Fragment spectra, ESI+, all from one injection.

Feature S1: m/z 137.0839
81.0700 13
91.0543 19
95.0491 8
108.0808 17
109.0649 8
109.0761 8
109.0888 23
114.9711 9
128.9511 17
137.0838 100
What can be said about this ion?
Neutral losses: CO to 109.0888. By mass alone: 109.0761 C6H9N2+, 109.0649 C7H9O+, 108.0808 C7H10N+, 95.0491 C6H7O+, 91.0543 C7H7+, 81.0700 C6H9+. Commonly read as 91.0543 (benzyl or tropylium), though other structures fit. No formula scored well. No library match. tR 101 s.

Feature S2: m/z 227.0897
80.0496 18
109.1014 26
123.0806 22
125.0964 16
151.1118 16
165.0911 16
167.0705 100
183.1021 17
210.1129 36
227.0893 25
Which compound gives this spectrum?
By mass alone: 151.1118 C10H15O+, 125.0964 C8H13O+, 123.0806 C8H11O+, 109.1014 C8H13+, 80.0496 C5H6N+. No formula scored well. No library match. tR 111 s.

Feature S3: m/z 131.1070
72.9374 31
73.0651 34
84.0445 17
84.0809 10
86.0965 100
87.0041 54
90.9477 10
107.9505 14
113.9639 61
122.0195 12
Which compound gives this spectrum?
By mass alone: 86.0965 C5H12N+, 84.0809 C5H10N+, 73.0651 C4H9O+. Commonly read as 86.0965 (leucine or isoleucine immonium), though other structures fit. No formula scored well. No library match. tR 107 s.

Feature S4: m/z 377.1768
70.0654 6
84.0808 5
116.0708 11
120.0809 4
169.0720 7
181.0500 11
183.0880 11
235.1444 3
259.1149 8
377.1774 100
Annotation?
By mass alone: 169.0720 C6H9N4O2+, 120.0809 C8H10N+, 116.0708 C5H10NO2+, 84.0808 C5H10N+, 70.0654 C4H8N+. Commonly read as 120.0809 (phenylalanine immonium), 84.0808 (lysine or pipecolate immonium), 70.0654 (proline immonium), though other structures fit. No formula scored well. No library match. tR 119 s.

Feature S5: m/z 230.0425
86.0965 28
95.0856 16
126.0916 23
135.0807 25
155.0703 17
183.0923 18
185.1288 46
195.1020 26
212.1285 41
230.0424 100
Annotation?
Composition C10H9NNaO4+; not identified further. Another ion of the same compound would help confirm this. Much of the strong signal is not assigned to this ion. tR 117 s.

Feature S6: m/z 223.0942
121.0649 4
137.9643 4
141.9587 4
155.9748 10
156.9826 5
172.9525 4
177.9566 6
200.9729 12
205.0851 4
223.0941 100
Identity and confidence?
Tentative composition C10H16NaO4+. A better scan would help confirm this. tR 105 s.

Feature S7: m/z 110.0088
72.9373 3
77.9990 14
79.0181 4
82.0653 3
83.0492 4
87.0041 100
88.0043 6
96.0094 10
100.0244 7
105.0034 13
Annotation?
Likely magnesium adduct ion: MgC3H4NO2+. Estimated probability 0.94. tR 112 s.

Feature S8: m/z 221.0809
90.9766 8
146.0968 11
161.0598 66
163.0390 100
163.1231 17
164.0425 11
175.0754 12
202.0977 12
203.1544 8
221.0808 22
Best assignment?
Tentatively hispolon, CC(=O)C=C(O)C=Cc1ccc(O)c(O)c1 (C12H12O4, [M+H]+). Estimated probability 0.63. tR 115 s.
Peak assignments: 221.0808 = C12H13O4+ (precursor) | 175.0754 = C11H11O2+ | 163.0390 = C9H7O3+ | 161.0598 = C10H9O2+
Candidates for C12H12O4 [M+H]+, with the chance of each: 63% hispolon, CC(=O)C=C(O)C=Cc1ccc(O)c(O)c1 | 37% not listed

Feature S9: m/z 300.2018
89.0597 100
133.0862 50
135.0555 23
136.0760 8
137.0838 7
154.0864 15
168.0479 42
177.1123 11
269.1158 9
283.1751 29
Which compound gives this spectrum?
Likely Hexaethylene glycol, OCCOCCOCCOCCOCCOCCO (C12H26O7, [M+NH4]+). Likely class: Organooxygen compounds. Estimated probability 0.81. tR 113 s.
Peak assignments: 283.1751 = C12H27O7+ | 154.0864 = C8H12NO2+ | 133.0862 = C6H13O3+ | 89.0597 = C4H9O2+
Candidates for C12H26O7 [M+NH4]+, with the chance of each: 81% Hexaethylene glycol, OCCOCCOCCOCCOCCOCCO | 19% not listed

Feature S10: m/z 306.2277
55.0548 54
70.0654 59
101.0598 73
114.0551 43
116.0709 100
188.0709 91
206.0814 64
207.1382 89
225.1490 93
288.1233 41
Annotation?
Tentative composition C15H32NO5+. Estimated probability 0.63. tR 100 s.
Peak assignments: 225.1490 = C13H21O3+ | 207.1382 = C13H19O2+ | 116.0709 = C5H10NO2+ | 114.0551 = C5H8NO2+ | 101.0598 = C5H9O2+ | 70.0654 = C4H8N+ | 55.0548 = C4H7+

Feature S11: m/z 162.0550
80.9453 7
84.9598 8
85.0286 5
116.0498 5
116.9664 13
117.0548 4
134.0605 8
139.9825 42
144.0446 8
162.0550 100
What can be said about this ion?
Composition C9H8NO2+; not identified further. Possibly formed in the source. tR 115 s.

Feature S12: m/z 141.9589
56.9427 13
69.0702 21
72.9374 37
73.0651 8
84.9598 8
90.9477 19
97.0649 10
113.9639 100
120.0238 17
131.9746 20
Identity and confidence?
Likely inorganic or metal-containing ion. Estimated probability 0.80. tR 119 s.

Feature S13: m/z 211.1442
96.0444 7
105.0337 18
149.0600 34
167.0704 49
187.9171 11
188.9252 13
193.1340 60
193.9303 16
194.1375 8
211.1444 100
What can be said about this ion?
Composition C11H19N2O2+; not identified further. tR 107 s.

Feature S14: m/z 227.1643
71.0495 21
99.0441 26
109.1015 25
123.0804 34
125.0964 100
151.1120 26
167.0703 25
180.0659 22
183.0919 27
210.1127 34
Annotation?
By mass alone: 151.1120 C10H15O+, 125.0964 C8H13O+, 123.0804 C8H11O+, 109.1015 C8H13+, 99.0441 C5H7O2+, 71.0495 C4H7O+. No formula scored well. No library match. tR 117 s.

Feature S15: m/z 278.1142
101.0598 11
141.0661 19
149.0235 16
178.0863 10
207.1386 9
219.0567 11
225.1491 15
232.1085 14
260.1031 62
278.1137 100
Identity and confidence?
C13H16N3O4+; most likely C13H15N3O4 as [M+H]+. No structure assigned. Estimated probability 0.71. tR 105 s.
Peak assignments: 278.1137 = C13H16N3O4+ (precursor) | 260.1031 = C13H14N3O3+ | 232.1085 = C12H14N3O2+ | 178.0863 = C10H12NO2+ | 149.0235 = C8H5O3+ | 141.0661 = C6H9N2O2+ | 101.0598 = C5H9O2+
Candidates for C13H15N3O4 [M+H]+, with the chance of each: 38% CC(C)CCc1cc(C(=O)O)nc2nc(O)[nH]c(=O)c12 | 62% not listed

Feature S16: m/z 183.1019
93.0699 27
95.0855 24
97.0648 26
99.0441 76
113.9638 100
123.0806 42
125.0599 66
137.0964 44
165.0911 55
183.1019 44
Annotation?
C10H15O3+; most likely C10H14O3 as [M+H]+. No structure assigned. Estimated probability 0.85. tR 103 s.
Peak assignments: 183.1019 = C10H15O3+ (precursor) | 165.0911 = C10H13O2+ | 137.0964 = C9H13O+ | 125.0599 = C7H9O2+ | 123.0806 = C8H11O+ | 99.0441 = C5H7O2+ | 97.0648 = C6H9O+ | 95.0855 = C7H11+ | 93.0699 = C7H9+

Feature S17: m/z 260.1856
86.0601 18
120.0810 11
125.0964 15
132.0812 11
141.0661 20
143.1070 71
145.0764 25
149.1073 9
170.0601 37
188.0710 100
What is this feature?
Composition C13H26NO4+; not identified further. A better scan would help confirm this. tR 109 s.

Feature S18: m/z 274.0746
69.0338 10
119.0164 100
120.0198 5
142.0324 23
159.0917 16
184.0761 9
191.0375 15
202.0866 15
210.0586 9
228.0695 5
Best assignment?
Tentative composition C11H16NO5S+. A better scan would help confirm this. Estimated probability 0.82. tR 118 s.
Peak assignments: 228.0695 = C10H14NO3S+ | 210.0586 = C10H12NO2S+ | 191.0375 = C7H11O4S+ | 142.0324 = C6H8NOS+ | 119.0164 = C4H7O2S+ | 69.0338 = C4H5O+

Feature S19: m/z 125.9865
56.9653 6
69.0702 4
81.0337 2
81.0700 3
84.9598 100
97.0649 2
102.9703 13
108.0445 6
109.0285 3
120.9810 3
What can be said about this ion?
Likely calcium adduct ion: CaC3H4NO2+. Estimated probability 0.65. tR 118 s.

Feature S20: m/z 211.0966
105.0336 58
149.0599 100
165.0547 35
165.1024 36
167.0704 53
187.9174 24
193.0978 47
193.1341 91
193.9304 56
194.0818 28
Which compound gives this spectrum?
Neutral losses: C2H6O to 165.0547. By mass alone: 165.1024 C9H13N2O+. No formula scored well. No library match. tR 114 s.

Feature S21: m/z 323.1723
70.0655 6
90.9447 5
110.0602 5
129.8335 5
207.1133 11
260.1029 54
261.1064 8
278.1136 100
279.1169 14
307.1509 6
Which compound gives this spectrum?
C15H23N4O4+; most likely C15H22N4O4 as [M+H]+. No structure assigned. A better scan would help confirm this. Estimated probability 0.71. tR 103 s.
Peak assignments: 278.1136 = C13H16N3O4+ | 260.1029 = C13H14N3O3+ | 207.1133 = C11H15N2O2+ | 110.0602 = C6H8NO+ | 70.0655 = C4H8N+

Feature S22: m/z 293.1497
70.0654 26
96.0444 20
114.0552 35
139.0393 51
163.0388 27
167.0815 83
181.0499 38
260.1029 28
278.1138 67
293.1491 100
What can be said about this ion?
Tentative composition C15H21N2O4+. A better scan would help confirm this. Estimated probability 0.79. tR 114 s.
Peak assignments: 293.1491 = C15H21N2O4+ (precursor) | 181.0499 = C9H9O4+ | 167.0815 = C8H11N2O2+ | 163.0388 = C9H7O3+ | 139.0393 = C7H7O3+ | 114.0552 = C5H8NO2+ | 96.0444 = C5H6NO+ | 70.0654 = C4H8N+

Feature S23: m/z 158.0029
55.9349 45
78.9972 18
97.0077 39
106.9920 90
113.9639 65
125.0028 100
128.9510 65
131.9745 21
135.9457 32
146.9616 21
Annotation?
Likely iron adduct ion: FeC5H10O2+. Estimated probability 0.97. tR 114 s.

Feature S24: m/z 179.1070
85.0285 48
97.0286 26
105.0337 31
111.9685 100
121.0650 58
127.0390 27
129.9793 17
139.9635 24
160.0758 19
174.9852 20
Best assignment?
By mass alone: 121.0650 C8H9O+, 97.0286 C5H5O2+, 85.0285 C4H5O2+. No formula scored well. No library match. tR 112 s.

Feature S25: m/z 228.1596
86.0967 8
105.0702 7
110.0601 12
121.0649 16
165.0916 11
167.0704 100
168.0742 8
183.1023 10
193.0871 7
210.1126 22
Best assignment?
C12H22NO3+; most likely C12H18O3 as [M+NH4]+. No structure assigned. Much of the strong signal is not assigned to this ion. tR 107 s.

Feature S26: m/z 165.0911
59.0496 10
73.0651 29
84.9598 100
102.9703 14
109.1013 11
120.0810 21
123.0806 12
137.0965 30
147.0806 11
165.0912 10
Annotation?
Neutral losses: H2O to 147.0806, CO to 137.0965, C2H2O to 123.0806. By mass alone: 137.0965 C9H13O+, 123.0806 C8H11O+, 120.0810 C8H10N+, 109.1013 C8H13+, 73.0651 C4H9O+, 59.0496 C3H7O+. Commonly read as 120.0810 (phenylalanine immonium), though other structures fit. No formula scored well. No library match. tR 105 s.

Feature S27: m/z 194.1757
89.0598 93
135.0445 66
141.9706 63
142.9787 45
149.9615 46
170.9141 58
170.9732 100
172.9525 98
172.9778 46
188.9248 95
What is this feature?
No formula scored well. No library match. tR 108 s.

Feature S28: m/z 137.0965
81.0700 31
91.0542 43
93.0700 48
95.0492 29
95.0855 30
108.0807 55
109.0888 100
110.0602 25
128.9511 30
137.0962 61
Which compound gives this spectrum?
Tentative composition C9H13O+. tR 106 s.

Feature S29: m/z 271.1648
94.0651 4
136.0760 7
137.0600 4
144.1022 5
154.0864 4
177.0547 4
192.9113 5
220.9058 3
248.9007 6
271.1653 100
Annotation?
Tentative composition C13H23N2O4+. A better scan would help confirm this. Estimated probability 0.70. tR 107 s.
Peak assignments: 271.1653 = C13H23N2O4+ (precursor) | 154.0864 = C8H12NO2+ | 144.1022 = C7H14NO2+ | 137.0600 = C8H9O2+ | 136.0760 = C8H10NO+ | 94.0651 = C6H8N+

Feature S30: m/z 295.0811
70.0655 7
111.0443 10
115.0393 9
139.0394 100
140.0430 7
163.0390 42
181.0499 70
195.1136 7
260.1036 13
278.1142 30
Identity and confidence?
Tentative composition C14H15O7+. Estimated probability 0.80. tR 115 s.
Peak assignments: 181.0499 = C9H9O4+ | 163.0390 = C9H7O3+ | 139.0394 = C7H7O3+ | 115.0393 = C5H7O3+ | 111.0443 = C6H7O2+
